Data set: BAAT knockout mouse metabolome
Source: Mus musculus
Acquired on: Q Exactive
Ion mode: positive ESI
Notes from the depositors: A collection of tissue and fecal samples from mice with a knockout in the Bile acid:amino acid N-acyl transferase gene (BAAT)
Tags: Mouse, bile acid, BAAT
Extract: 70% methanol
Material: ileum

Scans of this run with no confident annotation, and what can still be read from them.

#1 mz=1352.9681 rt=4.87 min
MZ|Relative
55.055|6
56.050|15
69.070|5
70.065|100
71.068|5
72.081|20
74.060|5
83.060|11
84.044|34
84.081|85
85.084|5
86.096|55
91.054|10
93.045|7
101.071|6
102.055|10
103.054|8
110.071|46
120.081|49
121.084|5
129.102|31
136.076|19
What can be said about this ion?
Small ions: 136.076 C8H10NO+, 129.102 C6H13N2O+, 120.081 C8H10N+, 110.071 C5H8N3+, 103.054 C8H7+, 102.055 C4H8NO2+, 101.071 C4H9N2O+, 93.045 C5H5N2+, 91.054 C7H7+, 86.096 C5H12N+, 84.081 C5H10N+, 84.044 C4H6NO+, 83.060 C4H7N2+, 74.060 C3H8NO+, 72.081 C4H10N+, 70.065 C4H8N+, 56.050 C3H6N+, 55.055 C4H7+.

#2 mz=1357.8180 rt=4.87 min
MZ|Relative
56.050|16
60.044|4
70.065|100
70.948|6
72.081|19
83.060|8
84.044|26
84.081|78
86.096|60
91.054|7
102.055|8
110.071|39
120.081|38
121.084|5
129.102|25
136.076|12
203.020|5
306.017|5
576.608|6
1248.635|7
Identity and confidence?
Small ions: 136.076 C8H10NO+, 129.102 C6H13N2O+, 120.081 C8H10N+, 110.071 C5H8N3+, 102.055 C4H8NO2+, 91.054 C7H7+, 86.096 C5H12N+, 84.081 C5H10N+, 84.044 C4H6NO+, 83.060 C4H7N2+, 72.081 C4H10N+, 70.065 C4H8N+, 56.050 C3H6N+.

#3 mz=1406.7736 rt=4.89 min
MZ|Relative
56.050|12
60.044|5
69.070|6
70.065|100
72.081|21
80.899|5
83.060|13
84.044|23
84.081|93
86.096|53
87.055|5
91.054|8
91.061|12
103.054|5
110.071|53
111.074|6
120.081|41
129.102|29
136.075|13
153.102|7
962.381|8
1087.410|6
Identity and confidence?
Small ions: 153.102 C8H13N2O+, 136.075 C8H10NO+, 129.102 C6H13N2O+, 120.081 C8H10N+, 110.071 C5H8N3+, 103.054 C8H7+, 91.054 C7H7+, 87.055 C3H7N2O+, 86.096 C5H12N+, 84.081 C5H10N+, 84.044 C4H6NO+, 83.060 C4H7N2+, 72.081 C4H10N+, 70.065 C4H8N+, 69.070 C5H9+, 60.044 C2H6NO+, 56.050 C3H6N+.

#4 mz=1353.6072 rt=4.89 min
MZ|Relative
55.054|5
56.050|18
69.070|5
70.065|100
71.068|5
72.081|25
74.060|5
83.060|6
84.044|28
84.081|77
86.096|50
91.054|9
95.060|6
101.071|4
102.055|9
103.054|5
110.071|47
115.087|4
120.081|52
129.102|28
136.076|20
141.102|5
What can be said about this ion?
Small ions: 136.076 C8H10NO+, 129.102 C6H13N2O+, 120.081 C8H10N+, 110.071 C5H8N3+, 102.055 C4H8NO2+, 95.060 C5H7N2+, 91.054 C7H7+, 86.096 C5H12N+, 84.081 C5H10N+, 84.044 C4H6NO+, 83.060 C4H7N2+, 74.060 C3H8NO+, 72.081 C4H10N+, 70.065 C4H8N+, 69.070 C5H9+, 56.050 C3H6N+.

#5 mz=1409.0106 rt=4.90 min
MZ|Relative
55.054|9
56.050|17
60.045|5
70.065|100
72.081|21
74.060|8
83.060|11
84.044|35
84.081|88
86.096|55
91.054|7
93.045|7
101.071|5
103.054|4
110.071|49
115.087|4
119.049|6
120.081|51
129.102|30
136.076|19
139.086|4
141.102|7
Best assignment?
Small ions: 141.102 C7H13N2O+, 136.076 C8H10NO+, 129.102 C6H13N2O+, 120.081 C8H10N+, 110.071 C5H8N3+, 93.045 C5H5N2+, 91.054 C7H7+, 86.096 C5H12N+, 84.081 C5H10N+, 84.044 C4H6NO+, 83.060 C4H7N2+, 74.060 C3H8NO+, 72.081 C4H10N+, 70.065 C4H8N+, 56.050 C3H6N+, 55.054 C4H7+.

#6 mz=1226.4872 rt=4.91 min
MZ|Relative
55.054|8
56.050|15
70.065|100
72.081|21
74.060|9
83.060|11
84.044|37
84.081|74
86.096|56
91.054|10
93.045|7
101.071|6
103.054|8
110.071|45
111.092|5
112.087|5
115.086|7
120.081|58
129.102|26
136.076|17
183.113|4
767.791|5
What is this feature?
Small ions: 136.076 C8H10NO+, 129.102 C6H13N2O+, 120.081 C8H10N+, 115.086 C5H11N2O+, 112.087 C5H10N3+, 111.092 C6H11N2+, 110.071 C5H8N3+, 103.054 C8H7+, 101.071 C4H9N2O+, 93.045 C5H5N2+, 91.054 C7H7+, 86.096 C5H12N+, 84.081 C5H10N+, 84.044 C4H6NO+, 83.060 C4H7N2+, 74.060 C3H8NO+, 72.081 C4H10N+, 70.065 C4H8N+, 56.050 C3H6N+, 55.054 C4H7+.

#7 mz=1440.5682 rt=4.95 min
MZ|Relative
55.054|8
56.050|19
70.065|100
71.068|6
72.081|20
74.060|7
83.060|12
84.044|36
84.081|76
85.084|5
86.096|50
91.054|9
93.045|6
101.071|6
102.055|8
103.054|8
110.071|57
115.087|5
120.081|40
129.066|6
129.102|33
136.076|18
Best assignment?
Small ions: 136.076 C8H10NO+, 129.102 C6H13N2O+, 129.066 C5H9N2O2+, 120.081 C8H10N+, 115.087 C5H11N2O+, 110.071 C5H8N3+, 103.054 C8H7+, 102.055 C4H8NO2+, 101.071 C4H9N2O+, 93.045 C5H5N2+, 91.054 C7H7+, 86.096 C5H12N+, 84.081 C5H10N+, 84.044 C4H6NO+, 83.060 C4H7N2+, 74.060 C3H8NO+, 72.081 C4H10N+, 70.065 C4H8N+, 56.050 C3H6N+, 55.054 C4H7+.

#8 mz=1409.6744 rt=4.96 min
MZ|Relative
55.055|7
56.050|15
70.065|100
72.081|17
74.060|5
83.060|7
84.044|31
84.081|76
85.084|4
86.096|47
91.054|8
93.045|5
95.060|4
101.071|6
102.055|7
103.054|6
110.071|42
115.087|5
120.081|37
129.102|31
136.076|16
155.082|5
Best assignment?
Small ions: 136.076 C8H10NO+, 129.102 C6H13N2O+, 120.081 C8H10N+, 115.087 C5H11N2O+, 110.071 C5H8N3+, 103.054 C8H7+, 102.055 C4H8NO2+, 101.071 C4H9N2O+, 91.054 C7H7+, 86.096 C5H12N+, 84.081 C5H10N+, 84.044 C4H6NO+, 83.060 C4H7N2+, 74.060 C3H8NO+, 72.081 C4H10N+, 70.065 C4H8N+, 56.050 C3H6N+, 55.055 C4H7+.

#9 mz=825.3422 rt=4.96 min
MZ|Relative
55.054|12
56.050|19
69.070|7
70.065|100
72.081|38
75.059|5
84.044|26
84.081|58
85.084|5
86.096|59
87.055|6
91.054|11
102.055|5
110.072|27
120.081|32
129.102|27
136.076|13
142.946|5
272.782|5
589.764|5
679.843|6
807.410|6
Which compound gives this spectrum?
Small ions: 136.076 C8H10NO+, 129.102 C6H13N2O+, 120.081 C8H10N+, 110.072 C5H8N3+, 102.055 C4H8NO2+, 91.054 C7H7+, 87.055 C3H7N2O+, 86.096 C5H12N+, 84.081 C5H10N+, 84.044 C4H6NO+, 72.081 C4H10N+, 70.065 C4H8N+, 69.070 C5H9+, 56.050 C3H6N+, 55.054 C4H7+.

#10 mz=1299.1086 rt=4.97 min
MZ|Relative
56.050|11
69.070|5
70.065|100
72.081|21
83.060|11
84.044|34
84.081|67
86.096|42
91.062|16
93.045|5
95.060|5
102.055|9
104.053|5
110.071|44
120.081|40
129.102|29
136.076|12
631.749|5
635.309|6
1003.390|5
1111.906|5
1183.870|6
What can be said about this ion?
Small ions: 136.076 C8H10NO+, 129.102 C6H13N2O+, 120.081 C8H10N+, 110.071 C5H8N3+, 102.055 C4H8NO2+, 93.045 C5H5N2+, 86.096 C5H12N+, 84.081 C5H10N+, 84.044 C4H6NO+, 83.060 C4H7N2+, 72.081 C4H10N+, 70.065 C4H8N+, 69.070 C5H9+, 56.050 C3H6N+.

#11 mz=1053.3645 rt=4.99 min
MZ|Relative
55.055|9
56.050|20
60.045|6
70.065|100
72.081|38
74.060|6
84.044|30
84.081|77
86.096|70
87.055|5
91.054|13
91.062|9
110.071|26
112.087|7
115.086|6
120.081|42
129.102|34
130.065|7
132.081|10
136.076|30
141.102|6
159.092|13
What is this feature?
Small ions: 159.092 C10H11N2+, 141.102 C7H13N2O+, 136.076 C8H10NO+, 132.081 C9H10N+, 130.065 C9H8N+, 129.102 C6H13N2O+, 120.081 C8H10N+, 115.086 C5H11N2O+, 112.087 C5H10N3+, 110.071 C5H8N3+, 91.054 C7H7+, 87.055 C3H7N2O+, 86.096 C5H12N+, 84.081 C5H10N+, 84.044 C4H6NO+, 74.060 C3H8NO+, 72.081 C4H10N+, 70.065 C4H8N+, 60.045 C2H6NO+, 56.050 C3H6N+, 55.055 C4H7+.

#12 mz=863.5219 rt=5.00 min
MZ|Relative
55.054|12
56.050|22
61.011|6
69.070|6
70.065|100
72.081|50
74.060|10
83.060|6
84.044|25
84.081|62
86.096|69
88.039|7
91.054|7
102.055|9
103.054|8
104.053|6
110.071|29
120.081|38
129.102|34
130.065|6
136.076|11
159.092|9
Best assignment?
Small ions: 159.092 C10H11N2+, 136.076 C8H10NO+, 130.065 C9H8N+, 129.102 C6H13N2O+, 120.081 C8H10N+, 110.071 C5H8N3+, 103.054 C8H7+, 102.055 C4H8NO2+, 91.054 C7H7+, 88.039 C3H6NO2+, 86.096 C5H12N+, 84.081 C5H10N+, 84.044 C4H6NO+, 83.060 C4H7N2+, 74.060 C3H8NO+, 72.081 C4H10N+, 70.065 C4H8N+, 69.070 C5H9+, 56.050 C3H6N+, 55.054 C4H7+.

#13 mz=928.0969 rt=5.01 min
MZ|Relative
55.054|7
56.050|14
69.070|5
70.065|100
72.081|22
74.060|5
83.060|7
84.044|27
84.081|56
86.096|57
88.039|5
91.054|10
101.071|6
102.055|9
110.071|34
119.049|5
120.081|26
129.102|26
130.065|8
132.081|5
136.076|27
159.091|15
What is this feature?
Small ions: 159.091 C10H11N2+, 136.076 C8H10NO+, 130.065 C9H8N+, 129.102 C6H13N2O+, 120.081 C8H10N+, 110.071 C5H8N3+, 102.055 C4H8NO2+, 101.071 C4H9N2O+, 91.054 C7H7+, 88.039 C3H6NO2+, 86.096 C5H12N+, 84.081 C5H10N+, 84.044 C4H6NO+, 83.060 C4H7N2+, 74.060 C3H8NO+, 72.081 C4H10N+, 70.065 C4H8N+, 69.070 C5H9+, 56.050 C3H6N+, 55.054 C4H7+.

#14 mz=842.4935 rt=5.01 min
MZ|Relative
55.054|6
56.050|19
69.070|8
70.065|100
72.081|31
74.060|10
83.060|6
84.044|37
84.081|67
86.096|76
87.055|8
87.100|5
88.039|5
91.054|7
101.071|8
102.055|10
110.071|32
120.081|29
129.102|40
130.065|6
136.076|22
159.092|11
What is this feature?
Small ions: 159.092 C10H11N2+, 136.076 C8H10NO+, 130.065 C9H8N+, 129.102 C6H13N2O+, 120.081 C8H10N+, 110.071 C5H8N3+, 102.055 C4H8NO2+, 101.071 C4H9N2O+, 91.054 C7H7+, 88.039 C3H6NO2+, 87.055 C3H7N2O+, 86.096 C5H12N+, 84.081 C5H10N+, 84.044 C4H6NO+, 83.060 C4H7N2+, 74.060 C3H8NO+, 72.081 C4H10N+, 70.065 C4H8N+, 69.070 C5H9+, 56.050 C3H6N+, 55.054 C4H7+.

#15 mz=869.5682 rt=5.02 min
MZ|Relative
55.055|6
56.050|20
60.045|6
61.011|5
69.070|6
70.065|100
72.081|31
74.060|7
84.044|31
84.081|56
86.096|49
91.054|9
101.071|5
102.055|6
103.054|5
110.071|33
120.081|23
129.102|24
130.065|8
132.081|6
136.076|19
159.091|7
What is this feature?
Small ions: 159.091 C10H11N2+, 136.076 C8H10NO+, 132.081 C9H10N+, 130.065 C9H8N+, 129.102 C6H13N2O+, 120.081 C8H10N+, 110.071 C5H8N3+, 102.055 C4H8NO2+, 91.054 C7H7+, 86.096 C5H12N+, 84.081 C5H10N+, 84.044 C4H6NO+, 74.060 C3H8NO+, 72.081 C4H10N+, 70.065 C4H8N+, 69.070 C5H9+, 60.045 C2H6NO+, 56.050 C3H6N+, 55.055 C4H7+.

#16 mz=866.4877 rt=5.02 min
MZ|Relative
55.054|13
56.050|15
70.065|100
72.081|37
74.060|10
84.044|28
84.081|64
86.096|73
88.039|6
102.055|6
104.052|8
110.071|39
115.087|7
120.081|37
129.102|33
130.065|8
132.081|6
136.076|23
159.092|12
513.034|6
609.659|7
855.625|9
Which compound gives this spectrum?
Small ions: 159.092 C10H11N2+, 136.076 C8H10NO+, 132.081 C9H10N+, 130.065 C9H8N+, 129.102 C6H13N2O+, 120.081 C8H10N+, 115.087 C5H11N2O+, 110.071 C5H8N3+, 102.055 C4H8NO2+, 88.039 C3H6NO2+, 86.096 C5H12N+, 84.081 C5H10N+, 84.044 C4H6NO+, 74.060 C3H8NO+, 72.081 C4H10N+, 70.065 C4H8N+, 56.050 C3H6N+, 55.054 C4H7+.

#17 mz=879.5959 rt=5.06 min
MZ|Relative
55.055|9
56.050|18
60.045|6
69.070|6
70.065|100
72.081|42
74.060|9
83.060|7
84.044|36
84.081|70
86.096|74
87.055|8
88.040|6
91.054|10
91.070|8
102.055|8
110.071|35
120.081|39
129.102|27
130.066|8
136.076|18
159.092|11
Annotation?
Small ions: 136.076 C8H10NO+, 130.066 C9H8N+, 129.102 C6H13N2O+, 120.081 C8H10N+, 110.071 C5H8N3+, 102.055 C4H8NO2+, 91.054 C7H7+, 88.040 C3H6NO2+, 87.055 C3H7N2O+, 86.096 C5H12N+, 84.081 C5H10N+, 84.044 C4H6NO+, 83.060 C4H7N2+, 74.060 C3H8NO+, 72.081 C4H10N+, 70.065 C4H8N+, 69.070 C5H9+, 60.045 C2H6NO+, 56.050 C3H6N+, 55.055 C4H7+.

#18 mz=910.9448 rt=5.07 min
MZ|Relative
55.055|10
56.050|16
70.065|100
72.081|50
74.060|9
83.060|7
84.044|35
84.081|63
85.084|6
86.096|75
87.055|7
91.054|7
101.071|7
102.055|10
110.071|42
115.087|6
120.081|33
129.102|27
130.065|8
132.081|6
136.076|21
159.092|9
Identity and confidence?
Small ions: 159.092 C10H11N2+, 136.076 C8H10NO+, 132.081 C9H10N+, 130.065 C9H8N+, 129.102 C6H13N2O+, 120.081 C8H10N+, 115.087 C5H11N2O+, 110.071 C5H8N3+, 102.055 C4H8NO2+, 101.071 C4H9N2O+, 91.054 C7H7+, 87.055 C3H7N2O+, 86.096 C5H12N+, 84.081 C5H10N+, 84.044 C4H6NO+, 83.060 C4H7N2+, 74.060 C3H8NO+, 72.081 C4H10N+, 70.065 C4H8N+, 56.050 C3H6N+, 55.055 C4H7+.

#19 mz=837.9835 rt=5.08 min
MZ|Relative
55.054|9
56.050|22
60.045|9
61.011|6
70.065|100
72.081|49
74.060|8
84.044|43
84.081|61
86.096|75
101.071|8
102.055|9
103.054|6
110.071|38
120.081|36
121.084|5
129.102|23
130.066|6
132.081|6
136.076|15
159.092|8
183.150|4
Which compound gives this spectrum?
Small ions: 159.092 C10H11N2+, 136.076 C8H10NO+, 132.081 C9H10N+, 129.102 C6H13N2O+, 120.081 C8H10N+, 110.071 C5H8N3+, 103.054 C8H7+, 102.055 C4H8NO2+, 101.071 C4H9N2O+, 86.096 C5H12N+, 84.081 C5H10N+, 84.044 C4H6NO+, 74.060 C3H8NO+, 72.081 C4H10N+, 70.065 C4H8N+, 60.045 C2H6NO+, 56.050 C3H6N+, 55.054 C4H7+.

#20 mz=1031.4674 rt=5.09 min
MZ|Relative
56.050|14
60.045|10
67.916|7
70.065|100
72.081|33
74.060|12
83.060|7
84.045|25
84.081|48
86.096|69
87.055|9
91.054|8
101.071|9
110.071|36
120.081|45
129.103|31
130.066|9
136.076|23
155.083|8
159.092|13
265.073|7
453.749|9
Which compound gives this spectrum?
Small ions: 159.092 C10H11N2+, 136.076 C8H10NO+, 129.103 C6H13N2O+, 120.081 C8H10N+, 110.071 C5H8N3+, 101.071 C4H9N2O+, 91.054 C7H7+, 87.055 C3H7N2O+, 86.096 C5H12N+, 84.081 C5H10N+, 84.045 C4H6NO+, 83.060 C4H7N2+, 74.060 C3H8NO+, 72.081 C4H10N+, 70.065 C4H8N+, 60.045 C2H6NO+, 56.050 C3H6N+.

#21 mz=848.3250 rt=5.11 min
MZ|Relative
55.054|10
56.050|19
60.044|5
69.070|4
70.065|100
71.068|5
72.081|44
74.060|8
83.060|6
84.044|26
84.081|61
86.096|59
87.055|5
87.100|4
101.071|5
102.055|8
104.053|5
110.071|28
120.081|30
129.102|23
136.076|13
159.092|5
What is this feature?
Small ions: 136.076 C8H10NO+, 129.102 C6H13N2O+, 120.081 C8H10N+, 110.071 C5H8N3+, 102.055 C4H8NO2+, 101.071 C4H9N2O+, 86.096 C5H12N+, 84.081 C5H10N+, 84.044 C4H6NO+, 83.060 C4H7N2+, 74.060 C3H8NO+, 72.081 C4H10N+, 70.065 C4H8N+, 56.050 C3H6N+, 55.054 C4H7+.

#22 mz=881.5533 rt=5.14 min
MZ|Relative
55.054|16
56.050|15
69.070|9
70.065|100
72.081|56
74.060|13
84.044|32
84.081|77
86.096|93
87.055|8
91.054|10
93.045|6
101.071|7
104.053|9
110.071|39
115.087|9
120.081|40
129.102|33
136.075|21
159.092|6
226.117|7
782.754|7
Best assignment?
Small ions: 159.092 C10H11N2+, 136.075 C8H10NO+, 129.102 C6H13N2O+, 120.081 C8H10N+, 115.087 C5H11N2O+, 110.071 C5H8N3+, 101.071 C4H9N2O+, 93.045 C5H5N2+, 91.054 C7H7+, 87.055 C3H7N2O+, 86.096 C5H12N+, 84.081 C5H10N+, 84.044 C4H6NO+, 74.060 C3H8NO+, 72.081 C4H10N+, 70.065 C4H8N+, 69.070 C5H9+, 56.050 C3H6N+, 55.054 C4H7+.
